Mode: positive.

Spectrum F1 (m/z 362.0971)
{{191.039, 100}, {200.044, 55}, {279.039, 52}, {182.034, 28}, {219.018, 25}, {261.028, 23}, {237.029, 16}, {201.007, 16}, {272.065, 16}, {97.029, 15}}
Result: Precursor loses C6H10O5 to 200.044, C6H12O6 to 182.034. Fragments with one fitting formula: 97.029 C5H5O2+. It comes off at 0.3 min.

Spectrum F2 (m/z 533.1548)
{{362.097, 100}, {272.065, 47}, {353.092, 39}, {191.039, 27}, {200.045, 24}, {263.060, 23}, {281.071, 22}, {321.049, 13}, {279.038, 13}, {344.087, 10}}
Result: Precursor loses C6H12O6 to 353.092. Ranked ion formulas (unconfirmed): C20H29N4O11S+ (score 0.16, explains 97%). It comes off at 0.3 min.

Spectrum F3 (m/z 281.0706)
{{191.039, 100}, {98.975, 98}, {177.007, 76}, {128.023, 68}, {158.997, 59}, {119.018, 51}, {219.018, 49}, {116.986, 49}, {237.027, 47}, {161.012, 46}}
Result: Probably not a sample metabolite as such: calcium adduct ion, CaC12H17O5+. It comes off at 0.3 min.

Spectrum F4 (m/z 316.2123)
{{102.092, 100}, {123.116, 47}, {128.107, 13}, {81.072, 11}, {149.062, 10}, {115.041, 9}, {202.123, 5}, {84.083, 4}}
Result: Best ion formula, uncertain: C16H30NO5+. This spectrum alone may not be enough to confirm it. It comes off at 2.6 min.
Annotated peaks: 102.092 C5H12NO+ | 123.116 C9H15+ | 128.107 C7H14NO+ | 202.123 C13H16NO+

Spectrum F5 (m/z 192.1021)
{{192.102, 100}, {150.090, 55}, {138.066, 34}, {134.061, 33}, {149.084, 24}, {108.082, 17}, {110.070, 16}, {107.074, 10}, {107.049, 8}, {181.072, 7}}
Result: Best ion formula, uncertain: C11H14NO2+. This spectrum alone may not be enough to confirm it. It comes off at 2.7 min.
Annotated peaks: 107.049 C7H7O+ | 107.074 C7H9N+• | 134.061 C8H8NO+ | 149.084 C9H11NO+• | 150.090 C9H12NO+ | 192.102 C11H14NO2+ (precursor)

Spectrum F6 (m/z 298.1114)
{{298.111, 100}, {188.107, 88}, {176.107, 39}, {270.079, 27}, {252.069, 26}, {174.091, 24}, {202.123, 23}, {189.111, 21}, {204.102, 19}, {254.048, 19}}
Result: Best ion formula, uncertain: C14H20NO4S+. It comes off at 3.3 min.
Annotated peaks: 174.091 C11H12NO+ | 176.107 C11H14NO+ | 188.107 C12H14NO+ | 202.123 C13H16NO+ | 204.102 C12H14NO2+ | 252.069 C12H14NO3S+ | 254.048 C11H12NO4S+ | 270.079 C12H16NO4S+ | 298.111 C14H20NO4S+ (precursor)

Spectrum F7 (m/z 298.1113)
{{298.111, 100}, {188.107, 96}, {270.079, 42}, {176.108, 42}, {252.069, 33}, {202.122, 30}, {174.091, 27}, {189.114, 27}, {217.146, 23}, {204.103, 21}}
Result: Best ion formula, uncertain: C14H20NO4S+. It comes off at 3.3 min.
Annotated peaks: 174.091 C11H12NO+ | 176.108 C11H14NO+ | 188.107 C12H14NO+ | 202.122 C13H16NO+ | 204.103 C12H14NO2+ | 217.146 C14H19NO+• | 252.069 C12H14NO3S+ | 270.079 C12H16NO4S+ | 298.111 C14H20NO4S+ (precursor)

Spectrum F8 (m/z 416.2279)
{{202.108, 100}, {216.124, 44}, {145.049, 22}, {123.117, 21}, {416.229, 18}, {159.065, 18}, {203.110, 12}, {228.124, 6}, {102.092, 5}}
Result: C20H34NO8+; most likely C20H33NO8 as [M+H]+. No structure assigned. This scan alone may not settle the call. It comes off at 3.4 min.
Annotated peaks: 123.117 C9H15+ | 145.049 C6H9O4+ | 159.065 C7H11O4+ | 202.108 C9H16NO4+ | 416.229 C20H34NO8+ (precursor)

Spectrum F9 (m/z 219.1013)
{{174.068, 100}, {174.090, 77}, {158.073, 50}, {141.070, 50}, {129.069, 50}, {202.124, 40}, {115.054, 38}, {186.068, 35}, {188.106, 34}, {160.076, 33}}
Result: Best ion formula, uncertain: C13H15O3+. This ion alone may not settle the call. It comes off at 3.9 min.
Annotated peaks: 115.054 C9H7+ | 141.070 C11H9+ | 158.073 C11H10O+• | 174.068 C11H10O2+• | 186.068 C12H10O2+•

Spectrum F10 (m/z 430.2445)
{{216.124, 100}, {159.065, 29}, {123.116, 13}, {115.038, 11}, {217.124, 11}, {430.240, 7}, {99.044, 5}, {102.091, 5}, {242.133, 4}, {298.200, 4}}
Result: [M+H]+ of C21H35NO8, probably COC(=O)CCC(=O)OCCN1C(C)(C)CC(OC(=O)CCC(=O)OC)CC1(C)C. Likely class: Carboxylic acids and derivatives. It comes off at 3.9 min.
Annotated peaks: 99.044 C5H7O2+ | 102.091 C5H12NO+ | 123.116 C9H15+ | 159.065 C7H11O4+ (*CCOC(=O)CCC(=O)OC) | 216.124 C10H18NO4+ | 430.240 C21H36NO8+ (precursor)
Ranked candidates for C21H35NO8 [M+H]+: 0.78 COC(=O)CCC(=O)OCCN1C(C)(C)CC(OC(=O)CCC(=O)OC)CC1(C)C | 0.22 none of these

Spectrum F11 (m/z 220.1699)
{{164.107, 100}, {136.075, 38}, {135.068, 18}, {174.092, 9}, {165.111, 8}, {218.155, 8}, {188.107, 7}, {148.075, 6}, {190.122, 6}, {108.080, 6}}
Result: Tentatively 6-Ethoxy-2,3,4-trimethyl-1,2,3,4-tetrahydroquinoline, CCOc1ccc2c(c1)C(C)CC(C)(C)N2 (C14H21NO, [M+H]+). Likely class: Quinolines and derivatives. It comes off at 4.2 min.
Annotated peaks: 108.080 C7H10N+ | 135.068 C8H9NO+• | 136.075 C8H10NO+ | 148.075 C9H10NO+ | 164.107 C10H14NO+ | 190.122 C12H16NO+
Ranked candidates for C14H21NO [M+H]+: 0.55 6-Ethoxy-2,3,4-trimethyl-1,2,3,4-tetrahydroquinoline, CCOc1ccc2c(c1)C(C)CC(C)(C)N2 | 0.22 8-ethoxy-2,2,4-trimethyl-3,4-dihydro-1H-quinoline, CCOc1cccc2c1NC(C)(C)CC2C | 0.05 7-ethoxy-2,2,4-trimethyl-3,4-dihydro-1H-quinoline, CCOc1ccc2c(c1)NC(C)(C)CC2C | 0.04 7-ethoxy-1,1,3-trimethyl-2,3-dihydroinden-4-amine, CCOc1ccc(N)c2c1C(C)(C)CC2C | 0.14 none of these

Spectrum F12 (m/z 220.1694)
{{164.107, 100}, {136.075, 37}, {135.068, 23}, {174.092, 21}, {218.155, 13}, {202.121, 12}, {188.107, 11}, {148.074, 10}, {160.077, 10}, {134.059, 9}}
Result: Tentatively 6-Ethoxy-2,3,4-trimethyl-1,2,3,4-tetrahydroquinoline, CCOc1ccc2c(c1)C(C)CC(C)(C)N2 (C14H21NO, [M+H]+). Likely class: Quinolines and derivatives. This scan alone may not settle the call. It comes off at 4.3 min.
Annotated peaks: 134.059 C8H8NO+ | 135.068 C8H9NO+• | 136.075 C8H10NO+ | 164.107 C10H14NO+
Ranked candidates for C14H21NO [M+H]+: 0.53 6-Ethoxy-2,3,4-trimethyl-1,2,3,4-tetrahydroquinoline, CCOc1ccc2c(c1)C(C)CC(C)(C)N2 | 0.20 8-ethoxy-2,2,4-trimethyl-3,4-dihydro-1H-quinoline, CCOc1cccc2c1NC(C)(C)CC2C | 0.04 7-ethoxy-2,2,4-trimethyl-3,4-dihydro-1H-quinoline, CCOc1ccc2c(c1)NC(C)(C)CC2C | 0.03 7-ethoxy-1,1,3-trimethyl-2,3-dihydroinden-4-amine, CCOc1ccc(N)c2c1C(C)(C)CC2C | 0.20 none of these

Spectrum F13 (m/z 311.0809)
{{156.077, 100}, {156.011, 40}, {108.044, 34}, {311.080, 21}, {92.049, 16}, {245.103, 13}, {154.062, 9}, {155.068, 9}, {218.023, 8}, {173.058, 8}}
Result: [M+H]+ of C12H14N4O4S, probably Sulfadimethoxine, COc1cc(NS(=O)(=O)c2ccc(N)cc2)nc(OC)n1. Likely class: Benzene and substituted derivatives. It comes off at 4.3 min.
Annotated peaks: 92.049 C6H6N+ (*c1ccc(N)cc1) | 108.044 C6H6NO+ | 154.062 C6H8N3O2+ (*Nc1cc(OC)nc(OC)n1) | 156.011 C6H6NO2S+ (*S(=O)(=O)c1ccc(N)cc1) | 156.077 C6H10N3O2+ (*Nc1cc(OC)nc(OC)n1) | 218.023 C6H8N3O4S+ (*S(=O)(=O)Nc1cc(OC)nc(OC)n1) | 245.103 C12H13N4O2+ | 311.080 C12H15N4O4S+ (precursor)
Ranked candidates for C12H14N4O4S [M+H]+: 0.79 Sulfadimethoxine, COc1cc(NS(=O)(=O)c2ccc(N)cc2)nc(OC)n1 | 0.09 sulphamoprine, COc1cc(OC)nc(NS(=O)(=O)c2ccc(N)cc2)n1 | 0.05 Sulfadoxine, COc1ncnc(NS(=O)(=O)c2ccc(N)cc2)c1OC | 0.07 none of these

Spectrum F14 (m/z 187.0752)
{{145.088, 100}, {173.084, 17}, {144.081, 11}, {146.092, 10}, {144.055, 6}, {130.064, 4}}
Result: Fragments with one fitting formula: 144.055 C8H6N3+. It comes off at 4.5 min.

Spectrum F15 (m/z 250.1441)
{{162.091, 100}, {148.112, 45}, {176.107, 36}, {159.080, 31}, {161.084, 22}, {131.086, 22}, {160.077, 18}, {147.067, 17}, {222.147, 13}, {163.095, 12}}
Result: Precursor loses C3H9NO2 to 159.080. Ranked ion formulas (unconfirmed): C14H20NO3+ (score 0.91, explains 48%). Top candidate: [M+H]+ of C14H19NO3. If C14H20NO3+: fragment formulas: 176.107 C11H14NO+, 162.091 C10H12NO+, 159.080 C11H11O+, 148.112 C10H14N+, 131.086 C10H11+. It comes off at 4.7 min.

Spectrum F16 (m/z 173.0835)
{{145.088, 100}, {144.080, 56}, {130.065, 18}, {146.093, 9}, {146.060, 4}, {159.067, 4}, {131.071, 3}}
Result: Precursor loses CO to 145.088. Fragments with one fitting formula: 144.080 C10H10N+, 130.065 C9H8N+. It comes off at 4.7 min.

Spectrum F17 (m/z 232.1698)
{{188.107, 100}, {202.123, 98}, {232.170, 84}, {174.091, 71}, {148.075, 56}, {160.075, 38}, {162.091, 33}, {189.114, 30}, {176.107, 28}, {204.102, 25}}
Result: C15H22NO+; most likely C15H21NO as [M+H]+. No structure assigned. It comes off at 4.9 min.
Annotated peaks: 148.075 C9H10NO+ | 160.075 C10H10NO+ | 162.091 C10H12NO+ | 174.091 C11H12NO+ | 176.107 C11H14NO+ | 188.107 C12H14NO+ | 189.114 C12H15NO+• | 202.123 C13H16NO+ | 232.170 C15H22NO+ (precursor)
Ranked candidates for C15H21NO [M+H]+: 0.11 6-ethoxy-1,2,2,4-tetramethylquinoline, CCOc1ccc2c(c1)C(C)=CC(C)(C)N2C | 0.89 none of these

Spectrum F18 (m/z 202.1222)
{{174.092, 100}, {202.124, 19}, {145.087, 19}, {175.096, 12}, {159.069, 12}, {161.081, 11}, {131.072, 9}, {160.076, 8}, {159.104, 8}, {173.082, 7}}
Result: Best ion formula, uncertain: C13H16NO+. This spectrum alone may not be enough to confirm it. It comes off at 5.1 min.
Annotated peaks: 160.076 C10H10NO+ | 174.092 C11H12NO+ | 202.124 C13H16NO+ (precursor)
Ranked candidates for C13H15NO [M+H]+: 0.35 6-ethoxy-2,4-dimethylquinoline, CCOc1ccc2nc(C)cc(C)c2c1 | 0.65 none of these

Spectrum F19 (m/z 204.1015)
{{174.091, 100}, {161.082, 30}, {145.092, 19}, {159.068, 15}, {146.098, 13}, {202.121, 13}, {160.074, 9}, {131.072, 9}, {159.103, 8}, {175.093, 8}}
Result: Composition C12H14NO2+; not identified further. This scan alone may not settle the call. It comes off at 5.1 min.
Annotated peaks: 159.068 C10H9NO+• | 174.091 C11H12NO+

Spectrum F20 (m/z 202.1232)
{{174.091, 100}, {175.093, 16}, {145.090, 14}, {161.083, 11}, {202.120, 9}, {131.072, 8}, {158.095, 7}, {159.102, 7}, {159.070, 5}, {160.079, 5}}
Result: Best ion formula, uncertain: C13H16NO+. This spectrum alone may not be enough to confirm it. It comes off at 5.1 min.
Annotated peaks: 145.090 C10H11N+• | 161.083 C10H11NO+• | 174.091 C11H12NO+
Ranked candidates for C13H15NO [M+H]+: 0.47 6-ethoxy-2,4-dimethylquinoline, CCOc1ccc2nc(C)cc(C)c2c1 | 0.53 none of these

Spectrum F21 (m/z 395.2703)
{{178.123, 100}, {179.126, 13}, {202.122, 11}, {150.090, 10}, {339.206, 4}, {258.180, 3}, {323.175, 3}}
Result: C25H35N2O2+; most likely C25H34N2O2 as [M+H]+. No structure assigned. It comes off at 5.2 min.
Annotated peaks: 178.123 C11H16NO+ | 202.122 C13H16NO+ | 339.206 C21H27N2O2+

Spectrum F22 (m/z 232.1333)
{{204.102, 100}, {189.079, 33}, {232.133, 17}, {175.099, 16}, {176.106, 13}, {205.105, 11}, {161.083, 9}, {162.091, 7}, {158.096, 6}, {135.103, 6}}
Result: C14H18NO2+; most likely C14H17NO2 as [M+H]+. No structure assigned. It comes off at 5.2 min.
Annotated peaks: 158.096 C11H12N+ | 162.091 C10H12NO+ | 175.099 C11H13NO+• | 176.106 C11H14NO+ | 189.079 C11H11NO2+• | 204.102 C12H14NO2+ | 232.133 C14H18NO2+ (precursor)
Ranked candidates for C14H17NO2 [M+H]+: 0.17 6-ethoxy-2,2,4-trimethylquinolin-8-one, CCOC1=CC(=O)C2=NC(C)(C)C=C(C)C2=C1 | 0.83 none of these

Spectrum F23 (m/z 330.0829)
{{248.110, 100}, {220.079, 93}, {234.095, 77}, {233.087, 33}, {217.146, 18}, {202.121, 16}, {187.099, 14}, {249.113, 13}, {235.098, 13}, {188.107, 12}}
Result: Ranked ion formulas (unconfirmed): C14H20NO4S2+ (score 0.23, explains 73%). It comes off at 5.3 min.

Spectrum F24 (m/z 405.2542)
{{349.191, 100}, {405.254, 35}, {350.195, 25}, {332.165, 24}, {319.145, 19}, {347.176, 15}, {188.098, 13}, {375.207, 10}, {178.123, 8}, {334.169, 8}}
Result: Precursor loses C4H8 to 349.191. Ranked ion formulas (unconfirmed): C26H33N2O2+ (score 0.56, explains 68%). Top candidate: [M+H]+ of C26H32N2O2. If C26H33N2O2+: fragment formulas: 375.207 C24H27N2O2+, 349.191 C22H25N2O2+, 347.176 C22H23N2O2+, 332.165 C22H22NO2+, 319.145 C20H19N2O2+, 178.123 C11H16NO+. It comes off at 5.9 min.

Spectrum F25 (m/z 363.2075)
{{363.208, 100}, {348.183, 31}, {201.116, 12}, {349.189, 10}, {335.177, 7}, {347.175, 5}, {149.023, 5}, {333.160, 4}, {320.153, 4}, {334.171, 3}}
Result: Best ion formula, uncertain: C23H27N2O2+. It comes off at 6.0 min.
Annotated peaks: 320.153 C20H20N2O2+• | 333.160 C21H21N2O2+ | 335.177 C21H23N2O2+ | 347.175 C22H23N2O2+ | 348.183 C22H24N2O2+• | 363.208 C23H27N2O2+ (precursor)
Ranked candidates for C23H27N2O2 [M]+: 0.29 CCOc1ccc(-n2c(-c3ccc(OC)cc3)c[n+]3c2CCCCC3)cc1 | 0.71 none of these

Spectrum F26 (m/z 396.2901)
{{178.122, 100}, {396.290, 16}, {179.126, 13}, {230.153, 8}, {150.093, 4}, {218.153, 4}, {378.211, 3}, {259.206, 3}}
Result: C26H38NO2+; most likely C26H37NO2 as [M+H]+. No structure assigned. It comes off at 6.1 min.
Annotated peaks: 178.122 C11H16NO+ | 230.153 C15H20NO+ | 396.290 C26H38NO2+ (precursor)

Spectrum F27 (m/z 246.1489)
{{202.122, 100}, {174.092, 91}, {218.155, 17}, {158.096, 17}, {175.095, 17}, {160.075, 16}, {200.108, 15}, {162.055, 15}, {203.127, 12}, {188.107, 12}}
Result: C15H20NO2+; most likely C15H19NO2 as [M+H]+. No structure assigned. It comes off at 6.1 min.
Annotated peaks: 158.096 C11H12N+ | 160.075 C10H10NO+ | 162.055 C9H8NO2+ | 174.092 C11H12NO+ | 188.107 C12H14NO+ | 200.108 C13H14NO+ | 202.122 C13H16NO+ | 218.155 C14H20NO+

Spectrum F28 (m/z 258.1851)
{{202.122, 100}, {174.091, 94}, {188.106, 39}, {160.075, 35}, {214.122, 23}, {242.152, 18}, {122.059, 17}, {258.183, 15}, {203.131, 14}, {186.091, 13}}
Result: C17H24NO+; most likely C17H23NO as [M+H]+. No structure assigned. It comes off at 6.1 min.
Annotated peaks: 122.059 C7H8NO+ | 160.075 C10H10NO+ | 174.091 C11H12NO+ | 186.091 C12H12NO+ | 202.122 C13H16NO+ | 203.131 C13H17NO+• | 214.122 C14H16NO+ | 258.183 C17H24NO+ (precursor)

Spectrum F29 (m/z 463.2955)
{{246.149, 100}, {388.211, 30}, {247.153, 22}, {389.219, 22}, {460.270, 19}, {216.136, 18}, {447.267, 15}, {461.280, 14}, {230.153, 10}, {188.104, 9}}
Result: Best ion formula, uncertain: C29H39N2O3+. It comes off at 6.2 min.

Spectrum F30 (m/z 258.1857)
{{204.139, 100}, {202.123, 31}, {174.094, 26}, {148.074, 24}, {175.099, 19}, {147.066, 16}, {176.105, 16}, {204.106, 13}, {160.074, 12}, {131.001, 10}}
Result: Best ion formula, uncertain: C17H24NO+. It comes off at 6.3 min.

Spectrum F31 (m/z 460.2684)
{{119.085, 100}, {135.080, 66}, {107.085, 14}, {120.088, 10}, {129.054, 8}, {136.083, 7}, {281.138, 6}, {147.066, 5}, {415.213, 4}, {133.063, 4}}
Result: Fragments with one fitting formula: 119.085 C9H11+, 107.085 C8H11+. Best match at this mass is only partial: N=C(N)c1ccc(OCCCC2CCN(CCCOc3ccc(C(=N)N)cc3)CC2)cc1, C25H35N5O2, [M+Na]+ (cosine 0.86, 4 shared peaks). It comes off at 6.3 min.

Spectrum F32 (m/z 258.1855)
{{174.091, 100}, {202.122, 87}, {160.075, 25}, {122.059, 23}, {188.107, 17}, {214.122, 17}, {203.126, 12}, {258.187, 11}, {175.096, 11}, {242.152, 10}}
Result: C17H24NO+; most likely C17H23NO as [M+H]+. No structure assigned. It comes off at 6.3 min.
Annotated peaks: 122.059 C7H8NO+ | 160.075 C10H10NO+ | 174.091 C11H12NO+ | 188.107 C12H14NO+ | 202.122 C13H16NO+ | 214.122 C14H16NO+ | 258.187 C17H24NO+ (precursor)

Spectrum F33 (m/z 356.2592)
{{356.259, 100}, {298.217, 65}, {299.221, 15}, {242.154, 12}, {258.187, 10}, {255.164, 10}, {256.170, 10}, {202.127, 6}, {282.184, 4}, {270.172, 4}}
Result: Ranked ion formulas (unconfirmed): C23H34NO2+ (score 0.49, explains 41%). It comes off at 6.7 min.

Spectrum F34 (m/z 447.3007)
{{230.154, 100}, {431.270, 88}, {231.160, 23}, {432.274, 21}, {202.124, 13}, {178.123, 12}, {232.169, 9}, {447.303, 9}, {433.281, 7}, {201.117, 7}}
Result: C29H39N2O2+; most likely C29H38N2O2 as [M+H]+. No structure assigned. It comes off at 6.7 min.
Annotated peaks: 178.123 C11H16NO+ | 230.154 C15H20NO+ | 232.169 C15H22NO+ | 431.270 C28H35N2O2+ | 447.303 C29H39N2O2+ (precursor)

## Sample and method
Source given for the study: food metagenome
Instrument: maXis
Preparation in this study: Standard ethanol extraction of liquid foods; C18 reversed-phase UHPLC on a Bruker maXis Impact, positive polarity data-dependent MS/MS.
Study design: Untargeted LC-MS/MS metabolomics of non-fermented liquid foods and beverages such as sauces, juices, milks and sodas, from the Global FoodOmics project. Samples are ethanol extracts of diverse food items, with blanks and a standard mix as controls.
Method: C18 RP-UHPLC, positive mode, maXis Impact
Extract: ethanol
Data set: GFOP - Food - Plate8 normalLQ
MassIVE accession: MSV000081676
